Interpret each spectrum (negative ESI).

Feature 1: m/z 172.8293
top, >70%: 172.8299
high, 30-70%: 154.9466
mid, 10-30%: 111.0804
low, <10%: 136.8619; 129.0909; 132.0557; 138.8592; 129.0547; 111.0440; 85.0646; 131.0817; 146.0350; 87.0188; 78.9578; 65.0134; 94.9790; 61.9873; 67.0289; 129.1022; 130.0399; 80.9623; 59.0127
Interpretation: Formula: undetermined. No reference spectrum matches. The spectrum may be mixed. RT = 10.8 min CE 35.

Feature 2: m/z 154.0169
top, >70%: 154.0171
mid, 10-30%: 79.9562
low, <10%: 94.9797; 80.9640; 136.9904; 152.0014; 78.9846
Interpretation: Likely inorganic or metal-containing ion. RT = 10.5 min CE 35.

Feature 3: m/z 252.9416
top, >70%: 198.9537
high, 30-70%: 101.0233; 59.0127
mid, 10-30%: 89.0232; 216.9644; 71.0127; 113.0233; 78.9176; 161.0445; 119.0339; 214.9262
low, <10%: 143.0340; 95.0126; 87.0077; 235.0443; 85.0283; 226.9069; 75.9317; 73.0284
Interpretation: Likely inorganic or metal-containing ion. A better scan would help confirm this. RT = 10.3 min CE 35.

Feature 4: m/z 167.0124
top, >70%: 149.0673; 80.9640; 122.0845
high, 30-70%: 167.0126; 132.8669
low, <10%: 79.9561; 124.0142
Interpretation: Likely inorganic or metal-containing ion. The spectrum may be mixed. RT = 10.9 min CE 35.

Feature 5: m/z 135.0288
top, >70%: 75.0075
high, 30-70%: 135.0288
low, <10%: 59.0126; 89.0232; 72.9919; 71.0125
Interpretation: Losses from the precursor: C2H4O2 to 75.0075. Small ions: 89.0232 C3H5O3-, 75.0075 C2H3O3-, 72.9919 C2HO3-, 59.0126 C2H3O2-. Formula: undetermined. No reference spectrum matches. RT = 11.0 min CE 35.

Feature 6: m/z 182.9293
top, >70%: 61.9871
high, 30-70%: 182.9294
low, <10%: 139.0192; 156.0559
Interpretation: Likely inorganic or metal-containing ion. RT = 10.8 min CE 35.

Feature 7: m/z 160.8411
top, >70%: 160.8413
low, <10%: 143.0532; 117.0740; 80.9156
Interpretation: Likely inorganic or metal-containing ion. A better scan would help confirm this. RT = 11.0 min CE 35.

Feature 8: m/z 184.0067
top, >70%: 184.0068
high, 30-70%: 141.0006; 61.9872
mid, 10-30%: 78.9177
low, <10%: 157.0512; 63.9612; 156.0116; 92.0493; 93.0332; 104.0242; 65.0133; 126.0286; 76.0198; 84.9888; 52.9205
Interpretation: Losses from the precursor: HNCO to 141.0006. Candidate ion formulas, none certain: C7H6NO3S-, score 0.74. If C7H6NO3S-: peaks explained: 156.0116 C6H6NO2S-, 141.0006 C6H5O2S-, 93.0332 C6H5O-, 92.0493 C6H6N-. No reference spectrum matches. RT = 10.7 min CE 35.

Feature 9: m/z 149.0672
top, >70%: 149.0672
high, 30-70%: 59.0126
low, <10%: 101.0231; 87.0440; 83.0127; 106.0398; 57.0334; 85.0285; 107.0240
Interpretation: Small ions: 87.0440 C4H7O2-. Formula: undetermined. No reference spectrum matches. The spectrum may be mixed. RT = 11.0 min CE 35.

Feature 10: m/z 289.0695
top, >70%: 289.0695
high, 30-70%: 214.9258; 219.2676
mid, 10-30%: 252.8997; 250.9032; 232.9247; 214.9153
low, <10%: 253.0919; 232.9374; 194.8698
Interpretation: Likely inorganic or metal-containing ion. A better scan would help confirm this. RT = 10.6 min CE 35.

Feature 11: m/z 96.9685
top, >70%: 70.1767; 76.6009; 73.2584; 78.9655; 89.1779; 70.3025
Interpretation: Likely inorganic or metal-containing ion. A better scan would help confirm this. RT = 10.4 min CE 35.

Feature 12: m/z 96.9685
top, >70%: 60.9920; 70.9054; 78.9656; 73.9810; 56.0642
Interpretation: Likely inorganic or metal-containing ion. RT = 10.6 min CE 35.

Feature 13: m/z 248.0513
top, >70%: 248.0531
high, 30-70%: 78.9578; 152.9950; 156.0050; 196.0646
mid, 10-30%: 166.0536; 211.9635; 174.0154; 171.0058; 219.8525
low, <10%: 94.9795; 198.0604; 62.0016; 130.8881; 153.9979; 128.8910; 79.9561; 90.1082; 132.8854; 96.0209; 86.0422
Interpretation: Likely inorganic or metal-containing ion. A better scan would help confirm this. RT = 11.0 min CE 35.

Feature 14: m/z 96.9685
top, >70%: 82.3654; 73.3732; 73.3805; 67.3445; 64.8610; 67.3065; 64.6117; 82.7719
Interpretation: Likely inorganic or metal-containing ion. A better scan would help confirm this. RT = 11.0 min CE 35.

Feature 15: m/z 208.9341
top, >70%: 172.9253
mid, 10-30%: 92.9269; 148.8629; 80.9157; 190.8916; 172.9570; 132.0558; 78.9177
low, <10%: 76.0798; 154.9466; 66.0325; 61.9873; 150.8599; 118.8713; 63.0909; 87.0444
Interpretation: Likely inorganic or metal-containing ion. RT = 10.4 min CE 35.

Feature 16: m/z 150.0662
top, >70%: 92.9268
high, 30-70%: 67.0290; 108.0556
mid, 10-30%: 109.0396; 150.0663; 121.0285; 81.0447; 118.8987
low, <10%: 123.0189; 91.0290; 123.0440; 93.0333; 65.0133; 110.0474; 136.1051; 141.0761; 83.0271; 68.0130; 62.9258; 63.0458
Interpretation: Losses from the precursor: C2H2O to 108.0556. Small ions: 123.0440 C7H7O2-, 109.0396 C5H5N2O-, 108.0556 C5H6N3-, 91.0290 C5H3N2-, 81.0447 C4H5N2-, 68.0130 C3H2NO-, 67.0290 C3H3N2-. Formula: undetermined. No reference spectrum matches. RT = 10.4 min CE 35.

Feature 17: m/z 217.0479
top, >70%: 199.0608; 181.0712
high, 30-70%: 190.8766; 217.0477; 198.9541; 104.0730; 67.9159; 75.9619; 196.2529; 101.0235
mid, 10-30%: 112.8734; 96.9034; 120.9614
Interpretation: Ion formula probably C6H14ClO6-. A better scan would help confirm this. Some main peaks are unassigned, so the spectrum may be mixed. RT = 10.8 min CE 35.

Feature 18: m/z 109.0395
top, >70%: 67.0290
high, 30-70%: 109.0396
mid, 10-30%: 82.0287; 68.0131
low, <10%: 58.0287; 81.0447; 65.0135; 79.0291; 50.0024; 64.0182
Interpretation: Losses from the precursor: C2H2O to 67.0290. Small ions: 82.0287 C4H4NO-, 68.0131 C3H2NO-, 67.0290 C3H3N2-. Formula: undetermined. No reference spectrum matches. The spectrum may be mixed. RT = 10.9 min CE 35.

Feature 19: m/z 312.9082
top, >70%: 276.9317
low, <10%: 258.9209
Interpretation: Likely inorganic or metal-containing ion. RT = 10.4 min CE 35.

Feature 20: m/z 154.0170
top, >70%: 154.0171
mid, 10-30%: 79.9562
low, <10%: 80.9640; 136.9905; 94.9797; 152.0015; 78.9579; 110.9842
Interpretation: Likely inorganic or metal-containing ion. RT = 10.8 min CE 35.

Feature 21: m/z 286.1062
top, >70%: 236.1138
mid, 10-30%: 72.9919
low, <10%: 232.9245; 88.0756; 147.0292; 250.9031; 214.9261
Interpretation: Small ions: 88.0756 C4H10NO-, 72.9919 C2HO3-. Formula: undetermined. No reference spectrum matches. RT = 11.0 min CE 35.

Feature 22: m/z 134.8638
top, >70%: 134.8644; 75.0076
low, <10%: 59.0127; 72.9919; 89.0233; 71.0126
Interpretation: Formula: undetermined. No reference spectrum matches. The spectrum may be mixed. RT = 10.9 min CE 35.

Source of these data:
Acquired on: Q Exactive
Study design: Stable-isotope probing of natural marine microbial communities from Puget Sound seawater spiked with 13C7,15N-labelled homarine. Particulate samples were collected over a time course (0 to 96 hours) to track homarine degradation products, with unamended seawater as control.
This injection: setting: Puget Sound seawater, 8 m depth, summer; time: 24 hours; latitude and longitude as deposited: 48.15 N, 123.01 W; dose: 90 nM; treatment: 13C7,15N-labelled homarine; material: marine particulate matter on filter; method: HILIC negative mode DDA
Data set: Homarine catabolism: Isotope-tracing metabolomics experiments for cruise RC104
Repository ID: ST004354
